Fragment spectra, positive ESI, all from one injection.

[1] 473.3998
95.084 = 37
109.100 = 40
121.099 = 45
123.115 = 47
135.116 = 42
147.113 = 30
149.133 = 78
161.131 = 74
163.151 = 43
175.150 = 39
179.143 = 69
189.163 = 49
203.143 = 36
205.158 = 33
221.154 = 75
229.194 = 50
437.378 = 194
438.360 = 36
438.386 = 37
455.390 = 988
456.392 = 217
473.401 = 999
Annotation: Neutral losses: 2 H2O to 437.378. By mass alone: 149.133 C11H17+. Formula: undetermined. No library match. RT 684 s.

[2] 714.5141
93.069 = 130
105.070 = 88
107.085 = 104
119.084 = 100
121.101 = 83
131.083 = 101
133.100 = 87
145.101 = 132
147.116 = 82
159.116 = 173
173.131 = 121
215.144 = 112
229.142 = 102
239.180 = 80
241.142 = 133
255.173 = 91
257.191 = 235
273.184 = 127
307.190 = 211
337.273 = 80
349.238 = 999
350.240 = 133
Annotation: By mass alone: 173.131 C13H17+, 159.116 C12H15+, 147.116 C11H15+, 145.101 C11H13+, 119.084 C9H11+, 107.085 C8H11+, 105.070 C8H9+, 93.069 C7H9+. Formula: undetermined. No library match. RT 684 s.

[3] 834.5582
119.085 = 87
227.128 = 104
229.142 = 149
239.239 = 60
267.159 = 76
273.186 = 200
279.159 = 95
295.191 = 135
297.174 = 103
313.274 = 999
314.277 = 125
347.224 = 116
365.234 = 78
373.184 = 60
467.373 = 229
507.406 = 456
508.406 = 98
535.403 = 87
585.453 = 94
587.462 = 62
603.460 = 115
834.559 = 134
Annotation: By mass alone: 119.085 C9H11+. Formula: undetermined. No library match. RT 686 s.

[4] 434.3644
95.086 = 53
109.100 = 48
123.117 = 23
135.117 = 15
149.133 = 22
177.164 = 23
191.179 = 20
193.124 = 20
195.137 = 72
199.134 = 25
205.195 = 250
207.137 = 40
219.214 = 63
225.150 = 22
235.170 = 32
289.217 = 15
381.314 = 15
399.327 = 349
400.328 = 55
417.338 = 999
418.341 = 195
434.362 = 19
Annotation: Ion C27H48NO3+, likely [M+NH4]+ of C27H44O3; structure open. RT 691 s.

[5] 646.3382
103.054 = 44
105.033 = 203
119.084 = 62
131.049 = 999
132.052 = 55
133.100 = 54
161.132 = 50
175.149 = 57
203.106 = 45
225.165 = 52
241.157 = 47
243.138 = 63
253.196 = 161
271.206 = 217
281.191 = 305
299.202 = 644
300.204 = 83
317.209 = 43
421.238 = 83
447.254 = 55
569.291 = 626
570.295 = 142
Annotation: Ion C38H48NO8+, likely [M+NH4]+ of C38H44O8; structure open. RT 691 s.

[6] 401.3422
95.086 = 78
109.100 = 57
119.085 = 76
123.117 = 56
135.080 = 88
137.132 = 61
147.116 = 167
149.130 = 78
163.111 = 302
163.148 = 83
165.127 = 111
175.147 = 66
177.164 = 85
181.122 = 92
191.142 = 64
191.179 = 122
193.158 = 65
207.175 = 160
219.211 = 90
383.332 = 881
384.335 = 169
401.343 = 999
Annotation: Ion C27H45O2+, likely [M+H]+ of C27H44O2; structure open. Estimated probability 0.83. RT 691 s.
Peak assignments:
401.343 precursor
219.211 C16H27+
207.175 C14H23O+
193.158 C13H21O+
191.179 C14H23+
191.142 C13H19O+
181.122 C11H17O2+
177.164 C13H21+
175.147 C13H19+
165.127 C11H17O+
163.148 C12H19+
163.111 C11H15O+
147.116 C11H15+
137.132 C10H17+
135.080 C9H11O+
123.117 C9H15+
119.085 C9H11+
95.086 C7H11+

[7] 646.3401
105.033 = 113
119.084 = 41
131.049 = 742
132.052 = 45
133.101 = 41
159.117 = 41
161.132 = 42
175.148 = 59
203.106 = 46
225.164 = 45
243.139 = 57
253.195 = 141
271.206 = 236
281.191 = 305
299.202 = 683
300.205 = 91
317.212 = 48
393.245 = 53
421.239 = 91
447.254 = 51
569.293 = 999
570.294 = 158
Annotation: Ion C38H48NO8+, likely [M+NH4]+ of C38H44O8; structure open. RT 692 s.

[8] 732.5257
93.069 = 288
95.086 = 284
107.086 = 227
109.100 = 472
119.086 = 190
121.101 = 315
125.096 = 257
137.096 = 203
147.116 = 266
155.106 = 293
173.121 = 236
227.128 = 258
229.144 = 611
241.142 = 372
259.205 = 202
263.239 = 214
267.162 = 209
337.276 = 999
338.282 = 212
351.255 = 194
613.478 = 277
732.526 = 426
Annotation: By mass alone: 147.116 C11H15+, 137.096 C9H13O+, 125.096 C8H13O+, 119.086 C9H11+, 109.100 C8H13+, 107.086 C8H11+, 95.086 C7H11+, 93.069 C7H9+. Formula: undetermined. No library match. RT 692 s.

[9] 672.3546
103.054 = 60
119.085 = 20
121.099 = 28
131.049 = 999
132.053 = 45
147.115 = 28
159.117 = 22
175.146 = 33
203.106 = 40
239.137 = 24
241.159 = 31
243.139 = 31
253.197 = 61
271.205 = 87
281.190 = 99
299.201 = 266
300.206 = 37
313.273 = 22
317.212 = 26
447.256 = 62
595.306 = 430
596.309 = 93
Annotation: Tentatively C=C1CCC(OC(=O)C=Cc2ccccc2)C(C)(C)C=CC(C)C(=O)C2(O)CC(C)C(OC(=O)C=Cc3ccccc3)C2C1OC(C)=O or a related isomer (C40H46O8, [M+NH4]+). Estimated probability 0.50. RT 693 s.
Candidates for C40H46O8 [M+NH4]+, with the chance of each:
C=C1CCC(OC(=O)C=Cc2ccccc2)C(C)(C)C=CC(C)C(=O)C2(O)CC(C)C(OC(=O)C=Cc3ccccc3)C2C1OC(C)=O: 0.18
something else: 0.82
Peak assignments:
595.306 C38H43O6+ loss of C2H7NO2
299.201 C20H27O2+
281.190 C20H25O+
271.205 C19H27O+
131.049 C9H7O+
103.054 C8H7+

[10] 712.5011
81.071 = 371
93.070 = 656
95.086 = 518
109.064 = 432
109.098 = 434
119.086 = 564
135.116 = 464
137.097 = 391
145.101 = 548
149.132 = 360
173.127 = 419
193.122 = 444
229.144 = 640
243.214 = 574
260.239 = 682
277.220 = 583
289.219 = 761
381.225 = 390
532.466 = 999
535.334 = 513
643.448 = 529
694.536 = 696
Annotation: Ion formula probably C39H70NO10+. Estimated probability 0.76. RT 699 s.
Peak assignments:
381.225 C21H33O6+
229.144 C12H21O4+
193.122 C12H17O2+
149.132 C11H17+
145.101 C11H13+
137.097 C9H13O+
135.116 C10H15+
109.064 C7H9O+
95.086 C7H11+
93.070 C7H9+
81.071 C6H9+

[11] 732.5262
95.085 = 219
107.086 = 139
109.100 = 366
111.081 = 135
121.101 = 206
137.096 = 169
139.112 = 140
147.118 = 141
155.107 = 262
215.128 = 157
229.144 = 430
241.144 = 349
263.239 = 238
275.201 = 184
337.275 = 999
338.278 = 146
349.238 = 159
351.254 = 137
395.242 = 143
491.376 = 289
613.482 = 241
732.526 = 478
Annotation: By mass alone: 139.112 C9H15O+, 137.096 C9H13O+, 111.081 C7H11O+, 107.086 C8H11+, 95.085 C7H11+. Formula: undetermined. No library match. RT 701 s.

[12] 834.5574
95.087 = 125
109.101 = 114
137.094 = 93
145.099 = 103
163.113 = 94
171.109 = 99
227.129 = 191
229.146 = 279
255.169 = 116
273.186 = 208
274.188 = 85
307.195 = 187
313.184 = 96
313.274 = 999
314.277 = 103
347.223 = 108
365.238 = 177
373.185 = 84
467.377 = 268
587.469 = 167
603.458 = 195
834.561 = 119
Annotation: By mass alone: 109.101 C8H13+. Formula: undetermined. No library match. RT 703 s.

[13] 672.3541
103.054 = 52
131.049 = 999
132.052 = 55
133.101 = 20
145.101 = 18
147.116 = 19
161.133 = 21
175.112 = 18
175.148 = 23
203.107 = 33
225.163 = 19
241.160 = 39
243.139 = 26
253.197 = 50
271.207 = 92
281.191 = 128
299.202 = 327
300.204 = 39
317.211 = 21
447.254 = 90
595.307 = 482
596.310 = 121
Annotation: Tentatively C=C1CCC(OC(=O)C=Cc2ccccc2)C(C)(C)C=CC(C)C(=O)C2(O)CC(C)C(OC(=O)C=Cc3ccccc3)C2C1OC(C)=O or a related isomer (C40H46O8, [M+NH4]+). RT 707 s.

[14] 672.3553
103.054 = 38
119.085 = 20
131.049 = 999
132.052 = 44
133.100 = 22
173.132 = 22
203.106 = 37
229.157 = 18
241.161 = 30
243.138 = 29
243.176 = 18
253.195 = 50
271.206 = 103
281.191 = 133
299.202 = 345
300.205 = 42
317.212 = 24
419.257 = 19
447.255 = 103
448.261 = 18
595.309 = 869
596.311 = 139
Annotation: Tentatively C=C1CCC(OC(=O)C=Cc2ccccc2)C(C)(C)C=CC(C)C(=O)C2(O)CC(C)C(OC(=O)C=Cc3ccccc3)C2C1OC(C)=O or a related isomer (C40H46O8, [M+NH4]+). RT 708 s.

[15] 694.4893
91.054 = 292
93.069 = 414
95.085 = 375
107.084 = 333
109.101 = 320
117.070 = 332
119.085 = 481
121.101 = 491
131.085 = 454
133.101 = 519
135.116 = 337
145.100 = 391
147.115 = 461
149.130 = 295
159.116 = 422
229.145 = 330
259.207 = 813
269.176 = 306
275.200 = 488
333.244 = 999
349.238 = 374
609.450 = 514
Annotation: By mass alone: 159.116 C12H15+, 135.116 C10H15+, 131.085 C10H11+, 119.085 C9H11+, 117.070 C9H9+, 109.101 C8H13+, 95.085 C7H11+, 93.069 C7H9+, 91.054 C7H7+. Often a marker: 91.054 (benzyl or tropylium); isomers are possible. Formula: undetermined. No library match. RT 708 s.

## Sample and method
Sample origin: Euphorbia segetalis
Mass spectrometer: Maxis II q-TOF
Preparation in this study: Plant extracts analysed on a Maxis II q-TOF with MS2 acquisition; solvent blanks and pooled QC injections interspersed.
Dataset: Various plant parts
Tags: Euphorbia, LC-MS
